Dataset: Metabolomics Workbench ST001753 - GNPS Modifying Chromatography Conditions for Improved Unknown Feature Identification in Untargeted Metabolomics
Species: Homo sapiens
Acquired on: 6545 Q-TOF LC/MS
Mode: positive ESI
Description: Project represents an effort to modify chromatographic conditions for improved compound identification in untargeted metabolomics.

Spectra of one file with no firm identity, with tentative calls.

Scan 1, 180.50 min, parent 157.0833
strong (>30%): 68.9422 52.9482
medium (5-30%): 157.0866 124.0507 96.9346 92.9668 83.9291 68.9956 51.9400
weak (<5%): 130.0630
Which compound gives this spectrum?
Reads as inorganic or metal-containing ion.

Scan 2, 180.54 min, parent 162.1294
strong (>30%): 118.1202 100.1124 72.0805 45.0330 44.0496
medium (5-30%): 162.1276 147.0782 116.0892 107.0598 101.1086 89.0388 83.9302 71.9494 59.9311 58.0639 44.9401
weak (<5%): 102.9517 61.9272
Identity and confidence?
Fragments with one fitting formula: 89.0388 C7H5+, 72.0805 C4H10N+, 44.0496 C2H6N+. No formula scored well. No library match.

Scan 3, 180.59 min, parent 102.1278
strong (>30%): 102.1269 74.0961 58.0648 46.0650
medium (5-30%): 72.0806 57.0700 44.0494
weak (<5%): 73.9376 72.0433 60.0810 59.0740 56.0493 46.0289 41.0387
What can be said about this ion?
Likely Triethylamine, CCN(CC)CC (C6H15N, [M+H]+). Class: Organonitrogen compounds.
Possible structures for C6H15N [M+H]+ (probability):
- 0.80 Triethylamine, CCN(CC)CC
- 0.20 other
Fragment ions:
- 41.0387 C3H5+ (C3H11N lost)
- 44.0494 C2H6N+ (C4H10 lost)
- 46.0650 C2H8N+ (C4H8 lost)
- 57.0700 C4H9+ (C2H7N lost)
- 58.0648 C3H8N+ (C3H8 lost)
- 72.0806 C4H10N+ (C2H6 lost)
- 74.0961 C4H12N+ (C2H4 lost)
- 102.1269 C6H16N+ precursor

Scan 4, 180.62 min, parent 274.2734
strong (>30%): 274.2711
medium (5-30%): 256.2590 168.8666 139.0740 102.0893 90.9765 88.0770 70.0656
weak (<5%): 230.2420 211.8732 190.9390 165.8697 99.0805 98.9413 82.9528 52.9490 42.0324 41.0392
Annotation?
Fragments with one fitting formula: 70.0656 C4H8N+, 41.0392 C3H5+. No formula scored well. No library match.

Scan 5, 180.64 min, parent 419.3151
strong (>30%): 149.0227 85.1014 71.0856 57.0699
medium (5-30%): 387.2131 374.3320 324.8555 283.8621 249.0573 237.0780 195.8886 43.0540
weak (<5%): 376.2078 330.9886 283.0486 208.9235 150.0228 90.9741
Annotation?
Tentative composition C26H43O4+. This spectrum alone may not be enough to confirm it.
Fragment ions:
- 43.0540 C3H7+
- 57.0699 C4H9+
- 71.0856 C5H11+
- 85.1014 C6H13+
- 149.0227 C8H5O3+

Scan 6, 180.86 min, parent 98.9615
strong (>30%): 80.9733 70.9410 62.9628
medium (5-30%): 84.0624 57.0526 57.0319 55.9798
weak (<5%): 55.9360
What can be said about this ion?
Reads as inorganic or metal-containing ion.

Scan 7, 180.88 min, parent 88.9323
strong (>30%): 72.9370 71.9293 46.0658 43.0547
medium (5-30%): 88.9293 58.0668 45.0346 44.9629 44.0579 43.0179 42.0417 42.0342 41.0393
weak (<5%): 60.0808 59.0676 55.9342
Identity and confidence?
Reads as iron adduct ion (FeHO2+).

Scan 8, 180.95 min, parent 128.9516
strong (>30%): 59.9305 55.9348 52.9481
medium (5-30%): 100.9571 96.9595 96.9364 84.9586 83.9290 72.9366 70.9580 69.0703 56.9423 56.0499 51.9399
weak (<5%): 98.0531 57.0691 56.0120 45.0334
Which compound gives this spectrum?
Reads as inorganic or metal-containing ion.

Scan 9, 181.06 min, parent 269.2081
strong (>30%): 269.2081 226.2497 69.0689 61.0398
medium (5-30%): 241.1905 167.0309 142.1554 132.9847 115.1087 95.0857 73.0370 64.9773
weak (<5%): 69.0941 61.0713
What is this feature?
Fragments with one fitting formula: 69.0689 C5H9+. No formula scored well. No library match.

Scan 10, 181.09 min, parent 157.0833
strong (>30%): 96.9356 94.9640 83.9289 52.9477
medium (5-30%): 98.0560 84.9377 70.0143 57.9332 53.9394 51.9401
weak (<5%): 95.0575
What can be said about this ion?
Reads as inorganic or metal-containing ion.

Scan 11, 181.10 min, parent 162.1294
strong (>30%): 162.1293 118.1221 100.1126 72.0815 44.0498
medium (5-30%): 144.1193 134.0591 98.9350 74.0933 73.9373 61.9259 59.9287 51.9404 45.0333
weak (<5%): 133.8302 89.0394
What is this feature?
Neutral losses: H2O to 144.1193. Fragments with one fitting formula: 44.0498 C2H6N+. No formula scored well. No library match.

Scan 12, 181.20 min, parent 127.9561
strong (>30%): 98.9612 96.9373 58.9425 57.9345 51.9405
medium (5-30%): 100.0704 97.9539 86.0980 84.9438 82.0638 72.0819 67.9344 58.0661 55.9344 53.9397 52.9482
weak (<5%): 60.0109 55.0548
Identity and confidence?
Reads as inorganic or metal-containing ion.

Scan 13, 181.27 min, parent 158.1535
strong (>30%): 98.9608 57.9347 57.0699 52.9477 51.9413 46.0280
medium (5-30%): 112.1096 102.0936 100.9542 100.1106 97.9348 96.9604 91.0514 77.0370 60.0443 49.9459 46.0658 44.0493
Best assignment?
Tentative composition C9H20NO+. Some main peaks are unassigned, so the spectrum may be mixed.

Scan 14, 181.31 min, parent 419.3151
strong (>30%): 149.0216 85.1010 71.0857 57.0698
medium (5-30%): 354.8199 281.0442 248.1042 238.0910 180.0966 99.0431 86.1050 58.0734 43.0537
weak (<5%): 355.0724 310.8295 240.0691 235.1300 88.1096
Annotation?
Tentative composition C26H43O4+. This spectrum alone may not be enough to confirm it.
Fragment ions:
- 43.0537 C3H7+
- 57.0698 C4H9+
- 71.0857 C5H11+
- 85.1010 C6H13+
- 99.0431 C5H7O2+

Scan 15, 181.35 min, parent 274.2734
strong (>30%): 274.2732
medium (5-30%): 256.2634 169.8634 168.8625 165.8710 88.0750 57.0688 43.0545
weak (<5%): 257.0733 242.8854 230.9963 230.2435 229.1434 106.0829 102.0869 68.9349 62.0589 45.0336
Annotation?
[M+H]+ of C16H35NO2; a weak lead is Lauryldiethanolamine, CCCCCCCCCCCCN(CCO)CCO or something close to it.
Possible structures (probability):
- 0.33 Lauryldiethanolamine, CCCCCCCCCCCCN(CCO)CCO as [M+H]+
- 0.26 Palmitic acid, CCCCCCCCCCCCCCCC(=O)O as [M+NH4]+
- 0.41 other
Fragment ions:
- 43.0545 C3H7+
- 45.0336 C2H5O+
- 57.0688 C4H9+
- 62.0589 C2H8NO+
- 88.0750 C4H10NO+
- 256.2634 C16H34NO+ (H2O lost)
- 274.2732 C16H36NO2+ precursor

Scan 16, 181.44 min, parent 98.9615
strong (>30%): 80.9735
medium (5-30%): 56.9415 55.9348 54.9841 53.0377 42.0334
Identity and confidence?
Reads as inorganic or metal-containing ion.

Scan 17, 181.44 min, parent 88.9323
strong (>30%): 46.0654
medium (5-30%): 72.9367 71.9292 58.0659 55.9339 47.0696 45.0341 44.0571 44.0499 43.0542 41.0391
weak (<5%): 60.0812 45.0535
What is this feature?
Reads as iron adduct ion (FeHO2+).

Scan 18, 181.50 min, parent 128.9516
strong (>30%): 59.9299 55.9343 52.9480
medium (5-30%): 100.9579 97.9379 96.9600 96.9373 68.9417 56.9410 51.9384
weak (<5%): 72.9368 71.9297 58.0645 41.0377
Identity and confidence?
Reads as inorganic or metal-containing ion.

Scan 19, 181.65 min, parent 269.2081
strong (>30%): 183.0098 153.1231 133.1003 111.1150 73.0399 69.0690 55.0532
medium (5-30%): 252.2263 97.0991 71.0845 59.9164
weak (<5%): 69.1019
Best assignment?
Fragments with one fitting formula: 71.0845 C5H11+, 69.0690 C5H9+, 55.0532 C4H7+. No formula scored well. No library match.

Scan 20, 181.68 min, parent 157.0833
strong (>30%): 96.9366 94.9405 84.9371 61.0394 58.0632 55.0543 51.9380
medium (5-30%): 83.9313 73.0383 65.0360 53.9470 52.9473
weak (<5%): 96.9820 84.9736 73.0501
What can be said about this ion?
Reads as inorganic or metal-containing ion. This scan alone may not settle the call.

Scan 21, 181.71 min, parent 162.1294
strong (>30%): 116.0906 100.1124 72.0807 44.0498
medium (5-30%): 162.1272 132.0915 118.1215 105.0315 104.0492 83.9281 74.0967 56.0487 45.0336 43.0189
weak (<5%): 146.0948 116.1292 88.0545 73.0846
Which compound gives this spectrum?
Fragments with one fitting formula: 104.0492 C7H6N+, 100.1124 C6H14N+, 74.0967 C4H12N+, 72.0807 C4H10N+, 44.0498 C2H6N+. No formula scored well. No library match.

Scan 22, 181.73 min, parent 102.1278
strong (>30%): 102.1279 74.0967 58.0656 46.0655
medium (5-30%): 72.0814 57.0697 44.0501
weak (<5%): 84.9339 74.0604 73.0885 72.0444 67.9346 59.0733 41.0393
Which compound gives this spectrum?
Likely Triethylamine, CCN(CC)CC (C6H15N, [M+H]+). Class: Organonitrogen compounds.
Possible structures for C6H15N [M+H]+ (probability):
- 0.80 Triethylamine, CCN(CC)CC
- 0.20 other
Fragment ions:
- 44.0501 C2H6N+ (C4H10 lost)
- 46.0655 C2H8N+ (C4H8 lost)
- 57.0697 C4H9+ (C2H7N lost)
- 58.0656 C3H8N+ (C3H8 lost)
- 72.0814 C4H10N+ (C2H6 lost)
- 74.0967 C4H12N+ (C2H4 lost)
- 102.1279 C6H16N+ precursor

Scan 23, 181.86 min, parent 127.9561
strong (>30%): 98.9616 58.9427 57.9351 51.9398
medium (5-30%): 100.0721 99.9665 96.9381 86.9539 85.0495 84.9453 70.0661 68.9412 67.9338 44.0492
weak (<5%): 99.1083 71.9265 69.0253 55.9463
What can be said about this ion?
Reads as inorganic or metal-containing ion.

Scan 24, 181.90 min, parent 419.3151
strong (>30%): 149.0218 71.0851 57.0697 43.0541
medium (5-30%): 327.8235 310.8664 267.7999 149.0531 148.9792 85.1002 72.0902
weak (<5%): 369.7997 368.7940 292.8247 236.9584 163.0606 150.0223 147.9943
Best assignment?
[M+H]+ of C26H42O4; a weak lead is Diisononyl phthalate, CC(C)CCCCCCOC(=O)c1ccccc1C(=O)OCCCCCCC(C)C or something close to it. Class: Benzene and substituted derivatives. This scan alone may not settle the call.
Possible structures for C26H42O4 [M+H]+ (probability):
- 0.54 Diisononyl phthalate, CC(C)CCCCCCOC(=O)c1ccccc1C(=O)OCCCCCCC(C)C
- 0.05 Bis(3,5,5-trimethylhexyl) phthalate, CC(CCOC(=O)c1ccccc1C(=O)OCCC(C)CC(C)(C)C)CC(C)(C)C
- 0.03 bis(2,4-dimethylheptyl) benzene-1,2-dicarboxylate, CCCC(C)CC(C)COC(=O)c1ccccc1C(=O)OCC(C)CC(C)CCC
- 0.38 other
Fragment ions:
- 43.0541 C3H7+
- 57.0697 C4H9+
- 71.0851 C5H11+
- 85.1002 C6H13+

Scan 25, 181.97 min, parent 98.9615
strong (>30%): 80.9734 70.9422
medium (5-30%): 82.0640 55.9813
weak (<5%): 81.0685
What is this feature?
Reads as inorganic or metal-containing ion.
